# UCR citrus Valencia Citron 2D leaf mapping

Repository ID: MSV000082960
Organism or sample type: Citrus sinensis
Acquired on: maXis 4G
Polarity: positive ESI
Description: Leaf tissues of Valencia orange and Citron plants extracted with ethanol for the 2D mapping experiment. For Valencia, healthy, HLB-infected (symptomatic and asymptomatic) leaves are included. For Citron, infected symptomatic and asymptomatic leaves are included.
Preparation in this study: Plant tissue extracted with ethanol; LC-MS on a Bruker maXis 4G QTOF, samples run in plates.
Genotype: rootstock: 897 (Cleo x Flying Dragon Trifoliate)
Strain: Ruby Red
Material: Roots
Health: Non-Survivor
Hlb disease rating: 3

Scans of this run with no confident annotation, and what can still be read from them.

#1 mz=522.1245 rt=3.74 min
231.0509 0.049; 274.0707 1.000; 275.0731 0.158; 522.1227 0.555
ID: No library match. Tentative formulas, best first: C23H24NO13+ (96% of fragment height); C15H30N3O13P2+ (96% of fragment height). Assuming C23H24NO13+: fragments: 274.0707 C14H12NO5+, 231.0509 C9H11O7+.

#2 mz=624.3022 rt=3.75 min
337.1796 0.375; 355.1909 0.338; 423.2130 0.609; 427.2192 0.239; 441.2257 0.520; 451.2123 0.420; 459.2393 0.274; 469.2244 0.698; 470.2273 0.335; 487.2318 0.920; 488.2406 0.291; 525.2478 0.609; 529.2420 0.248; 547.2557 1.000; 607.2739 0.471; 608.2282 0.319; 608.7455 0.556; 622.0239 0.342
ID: Ion formula probably C31H46NO12+. This ion alone may not settle the call. Confidence 0.72.
Assigned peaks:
  m/z 607.2739 C31H43O12+ loss of NH3
  m/z 547.2557 C29H39O10+ loss of C2H7NO2
  m/z 529.2420 C29H37O9+ loss of C2H9NO3
  m/z 525.2478 C30H37O8+ loss of CH9NO4
  m/z 488.2406 C30H34NO5+
  m/z 487.2318 C27H35O8+
  m/z 469.2244 C20H37O12+
  m/z 451.2123 C20H35O11+
  m/z 441.2257 C26H33O6+
  m/z 355.1909 C22H27O4+
  m/z 337.1796 C22H25O3+

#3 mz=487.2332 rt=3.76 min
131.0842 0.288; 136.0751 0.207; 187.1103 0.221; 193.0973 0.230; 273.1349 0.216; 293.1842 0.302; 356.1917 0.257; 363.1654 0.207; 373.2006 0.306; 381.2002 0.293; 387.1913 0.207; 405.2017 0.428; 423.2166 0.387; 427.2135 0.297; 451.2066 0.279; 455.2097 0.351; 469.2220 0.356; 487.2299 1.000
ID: Ion formula probably C27H35O8+. A better scan would help confirm this. Confidence 0.75.
Assigned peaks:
  m/z 487.2299 C27H35O8+ precursor
  m/z 469.2220 C27H33O7+ loss of H2O
  m/z 451.2066 C27H31O6+ loss of 2 H2O
  m/z 427.2135 C25H31O6+ loss of C2H4O2
  m/z 423.2166 C26H31O5+ loss of CH2O2 + H2O
  m/z 405.2017 C26H29O4+ loss of CH6O4
  m/z 387.1913 C26H27O3+
  m/z 373.2006 C22H29O5+
  m/z 273.1349 C13H21O6+
  m/z 187.1103 C13H15O+
  m/z 131.0842 C10H11+

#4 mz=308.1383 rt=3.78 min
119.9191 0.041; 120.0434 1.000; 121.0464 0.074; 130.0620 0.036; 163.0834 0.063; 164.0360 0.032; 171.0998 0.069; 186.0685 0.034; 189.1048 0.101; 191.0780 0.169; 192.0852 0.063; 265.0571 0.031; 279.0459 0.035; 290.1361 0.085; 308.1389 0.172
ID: Likely formula C18H17N3O2 ([M+H]+, ion C18H18N3O2+). A better scan would help confirm this. Confidence 0.73.
Assigned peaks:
  m/z 308.1389 C18H18N3O2+ precursor
  m/z 120.0434 C7H6NO+

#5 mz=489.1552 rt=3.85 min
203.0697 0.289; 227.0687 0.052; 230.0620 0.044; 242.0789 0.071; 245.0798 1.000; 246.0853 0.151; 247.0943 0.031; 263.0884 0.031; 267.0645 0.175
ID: Ion formula probably C28H25O8+. Confidence 0.61.
Assigned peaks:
  m/z 267.0645 C16H11O4+
  m/z 245.0798 C14H13O4+
  m/z 227.0687 C14H11O3+
  m/z 203.0697 C12H11O3+

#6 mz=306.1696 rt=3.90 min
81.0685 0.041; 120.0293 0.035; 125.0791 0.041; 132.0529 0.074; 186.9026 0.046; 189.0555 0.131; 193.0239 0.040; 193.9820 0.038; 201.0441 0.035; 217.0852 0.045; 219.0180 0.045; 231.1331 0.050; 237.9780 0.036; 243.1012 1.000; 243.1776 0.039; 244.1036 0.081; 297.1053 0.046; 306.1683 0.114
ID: Ion formula probably C17H24NO4+. Confidence 0.85.
Assigned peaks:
  m/z 306.1683 C17H24NO4+ precursor
  m/z 243.1012 C15H15O3+ loss of C2H9NO
  m/z 217.0852 C13H13O3+ loss of C4H11NO
  m/z 189.0555 C11H9O3+
  m/z 81.0685 C6H9+

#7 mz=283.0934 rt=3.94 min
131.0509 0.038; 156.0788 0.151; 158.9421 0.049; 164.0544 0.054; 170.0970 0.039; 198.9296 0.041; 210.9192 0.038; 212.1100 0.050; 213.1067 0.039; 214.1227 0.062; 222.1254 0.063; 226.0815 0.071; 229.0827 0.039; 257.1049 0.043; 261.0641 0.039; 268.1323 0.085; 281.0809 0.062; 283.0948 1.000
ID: Composition C15H16NaO4+; not identified further. This ion alone may not settle the call.

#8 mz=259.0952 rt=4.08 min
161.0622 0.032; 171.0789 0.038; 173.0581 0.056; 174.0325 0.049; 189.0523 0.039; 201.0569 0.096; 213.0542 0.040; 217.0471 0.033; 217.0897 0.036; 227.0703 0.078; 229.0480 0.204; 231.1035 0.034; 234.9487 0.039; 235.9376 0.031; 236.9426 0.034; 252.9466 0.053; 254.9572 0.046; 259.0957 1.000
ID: [M+H]+ of C15H14O4; a weak lead is Xanthoxyletin, COc1c2c(cc3oc(=O)ccc13)OC(C)(C)C=C2 or something close to it.

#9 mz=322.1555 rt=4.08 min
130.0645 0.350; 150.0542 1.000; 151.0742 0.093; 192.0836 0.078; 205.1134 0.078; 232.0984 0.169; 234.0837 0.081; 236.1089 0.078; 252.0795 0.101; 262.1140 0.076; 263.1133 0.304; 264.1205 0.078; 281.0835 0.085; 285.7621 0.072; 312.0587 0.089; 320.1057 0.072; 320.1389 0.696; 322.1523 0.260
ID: Ion formula probably C19H20N3O2+. Confidence 0.57.
Assigned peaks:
  m/z 322.1523 C19H20N3O2+ precursor
  m/z 151.0742 C9H11O2+
  m/z 150.0542 C8H8NO2+
  m/z 130.0645 C9H8N+

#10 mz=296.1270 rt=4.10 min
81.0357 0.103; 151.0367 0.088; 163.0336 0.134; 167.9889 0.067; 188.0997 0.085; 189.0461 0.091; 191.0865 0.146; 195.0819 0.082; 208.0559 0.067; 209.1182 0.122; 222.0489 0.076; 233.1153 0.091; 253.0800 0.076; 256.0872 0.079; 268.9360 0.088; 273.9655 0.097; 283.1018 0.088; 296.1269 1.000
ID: Ion formula probably C16H19NNaO3+. This ion alone may not settle the call.

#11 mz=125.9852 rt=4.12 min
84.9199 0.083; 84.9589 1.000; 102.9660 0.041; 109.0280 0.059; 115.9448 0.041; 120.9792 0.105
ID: Probably not a sample metabolite as such: calcium adduct ion, CaC3H4NO2+. Confidence 0.65.

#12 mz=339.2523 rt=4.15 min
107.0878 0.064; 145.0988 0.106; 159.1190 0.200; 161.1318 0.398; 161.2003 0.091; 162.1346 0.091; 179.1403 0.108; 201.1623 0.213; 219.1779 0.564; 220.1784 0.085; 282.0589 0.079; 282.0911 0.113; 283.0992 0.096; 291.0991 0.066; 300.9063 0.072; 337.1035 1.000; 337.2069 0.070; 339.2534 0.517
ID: Ion formula probably C20H35O4+. Much of the strong signal is not assigned to this ion.

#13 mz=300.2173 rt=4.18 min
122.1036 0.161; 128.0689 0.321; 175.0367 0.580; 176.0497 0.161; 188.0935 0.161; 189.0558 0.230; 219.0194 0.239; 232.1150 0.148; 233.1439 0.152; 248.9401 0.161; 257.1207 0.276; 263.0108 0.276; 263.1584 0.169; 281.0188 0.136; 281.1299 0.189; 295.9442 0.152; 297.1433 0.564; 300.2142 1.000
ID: Ion formula probably C16H30NO4+. A better scan would help confirm this. Much of the strong signal is not assigned to this ion.

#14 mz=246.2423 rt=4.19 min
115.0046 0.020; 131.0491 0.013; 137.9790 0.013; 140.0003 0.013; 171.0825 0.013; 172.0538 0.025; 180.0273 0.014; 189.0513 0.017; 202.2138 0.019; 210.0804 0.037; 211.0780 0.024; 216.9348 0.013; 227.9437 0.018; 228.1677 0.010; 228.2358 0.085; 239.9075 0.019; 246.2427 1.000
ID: Ion formula probably C14H32NO2+. A better scan would help confirm this.

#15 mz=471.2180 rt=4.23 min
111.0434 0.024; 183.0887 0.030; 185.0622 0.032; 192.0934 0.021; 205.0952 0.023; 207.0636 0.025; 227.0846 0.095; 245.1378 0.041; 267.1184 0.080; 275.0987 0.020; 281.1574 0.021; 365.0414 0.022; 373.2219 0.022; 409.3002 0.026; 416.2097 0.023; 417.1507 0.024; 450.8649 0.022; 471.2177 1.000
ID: Composition C21H36NaO10+; not identified further. A better scan would help confirm this.

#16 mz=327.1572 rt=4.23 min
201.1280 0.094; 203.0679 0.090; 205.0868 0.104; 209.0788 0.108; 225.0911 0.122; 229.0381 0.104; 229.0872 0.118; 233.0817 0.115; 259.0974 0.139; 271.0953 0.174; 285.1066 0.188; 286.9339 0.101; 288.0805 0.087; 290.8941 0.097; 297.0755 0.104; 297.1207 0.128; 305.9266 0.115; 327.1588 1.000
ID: Composition C20H23O4+; not identified further. A better scan would help confirm this.

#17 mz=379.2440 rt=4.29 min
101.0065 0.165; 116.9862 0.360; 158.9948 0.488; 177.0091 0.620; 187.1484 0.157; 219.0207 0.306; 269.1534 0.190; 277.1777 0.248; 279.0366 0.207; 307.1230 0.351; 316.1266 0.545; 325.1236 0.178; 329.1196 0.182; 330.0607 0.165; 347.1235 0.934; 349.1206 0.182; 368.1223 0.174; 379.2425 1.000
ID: Ion formula probably C20H36NaO5+. A better scan would help confirm this. Much of the strong signal is not assigned to this ion.

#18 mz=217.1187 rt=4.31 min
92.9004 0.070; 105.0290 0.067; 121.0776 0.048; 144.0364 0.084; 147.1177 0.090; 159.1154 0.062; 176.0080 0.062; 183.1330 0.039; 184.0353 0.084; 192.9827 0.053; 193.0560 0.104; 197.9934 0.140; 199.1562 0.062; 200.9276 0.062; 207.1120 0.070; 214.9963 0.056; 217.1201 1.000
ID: Ion formula probably C12H18NaO2+. This ion alone may not settle the call.

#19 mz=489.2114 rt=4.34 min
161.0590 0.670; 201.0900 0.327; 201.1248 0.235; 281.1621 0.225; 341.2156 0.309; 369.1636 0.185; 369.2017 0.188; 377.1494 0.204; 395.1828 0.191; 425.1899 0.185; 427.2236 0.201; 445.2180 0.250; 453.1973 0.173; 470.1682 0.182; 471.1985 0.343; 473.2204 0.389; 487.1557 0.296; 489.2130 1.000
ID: Ion formula probably C26H33O9+.

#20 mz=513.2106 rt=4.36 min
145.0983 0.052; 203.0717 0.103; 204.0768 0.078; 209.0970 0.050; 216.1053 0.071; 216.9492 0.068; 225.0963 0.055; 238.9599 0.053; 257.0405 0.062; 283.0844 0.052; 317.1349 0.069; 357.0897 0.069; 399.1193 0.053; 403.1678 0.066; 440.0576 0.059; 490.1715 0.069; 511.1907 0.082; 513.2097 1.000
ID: Ion formula probably C26H34NaO9+. This ion alone may not settle the call.

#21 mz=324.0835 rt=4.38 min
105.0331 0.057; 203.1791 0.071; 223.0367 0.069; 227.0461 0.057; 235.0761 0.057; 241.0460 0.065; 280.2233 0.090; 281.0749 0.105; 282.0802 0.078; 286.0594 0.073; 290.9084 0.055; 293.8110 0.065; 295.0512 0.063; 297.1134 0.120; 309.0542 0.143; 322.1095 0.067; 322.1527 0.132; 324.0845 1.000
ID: Composition C16H15NNaO5+; not identified further. This ion alone may not settle the call.

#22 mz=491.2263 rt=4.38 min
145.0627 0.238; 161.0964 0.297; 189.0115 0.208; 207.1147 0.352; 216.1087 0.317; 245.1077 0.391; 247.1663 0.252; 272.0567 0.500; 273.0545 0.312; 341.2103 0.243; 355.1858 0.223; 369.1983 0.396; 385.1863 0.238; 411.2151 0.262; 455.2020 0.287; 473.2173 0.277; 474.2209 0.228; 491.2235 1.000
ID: Ion formula probably C26H35O9+. A better scan would help confirm this.

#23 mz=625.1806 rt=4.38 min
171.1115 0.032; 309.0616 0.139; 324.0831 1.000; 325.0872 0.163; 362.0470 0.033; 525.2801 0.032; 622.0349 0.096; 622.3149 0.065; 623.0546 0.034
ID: Composition C32H30N2NaO10+; not identified further. A better scan would help confirm this. Confidence 0.96.

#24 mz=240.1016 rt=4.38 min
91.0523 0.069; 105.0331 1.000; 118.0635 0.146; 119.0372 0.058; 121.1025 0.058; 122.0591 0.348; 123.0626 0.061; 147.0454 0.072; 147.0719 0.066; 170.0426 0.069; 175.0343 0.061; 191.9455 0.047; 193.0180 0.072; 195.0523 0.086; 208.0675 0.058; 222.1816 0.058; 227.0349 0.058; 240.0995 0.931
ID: Likely formula C15H13NO2 ([M+H]+, ion C15H14NO2+). A better scan would help confirm this. Confidence 0.70.
Assigned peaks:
  m/z 240.0995 C15H14NO2+ precursor
  m/z 122.0591 C7H8NO+
  m/z 118.0635 C8H8N+
  m/z 105.0331 C7H5O+
Possible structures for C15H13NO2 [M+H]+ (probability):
  n-(2-oxo-2-phenylethyl)benzamide, O=C(CNC(=O)c1ccccc1)c1ccccc1: 0.05
  N-(2,6-dimethyl-4-oxocyclohexa-2,5-dien-1-ylidene)benzamide, CC1=CC(=O)C=C(C)C1=NC(=O)c1ccccc1: 0.05
  something else: 0.90

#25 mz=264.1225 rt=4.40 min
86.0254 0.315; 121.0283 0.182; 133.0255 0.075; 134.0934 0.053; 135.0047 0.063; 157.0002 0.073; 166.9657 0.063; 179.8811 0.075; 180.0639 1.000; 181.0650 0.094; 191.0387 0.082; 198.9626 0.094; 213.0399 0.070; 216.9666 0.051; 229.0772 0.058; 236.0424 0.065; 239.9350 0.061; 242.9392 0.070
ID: Likely formula C14H17NO4 ([M+H]+, ion C14H18NO4+). A better scan would help confirm this. Confidence 0.78.
Assigned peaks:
  m/z 180.0639 C9H10NO3+ loss of C5H8O
  m/z 121.0283 C7H5O2+
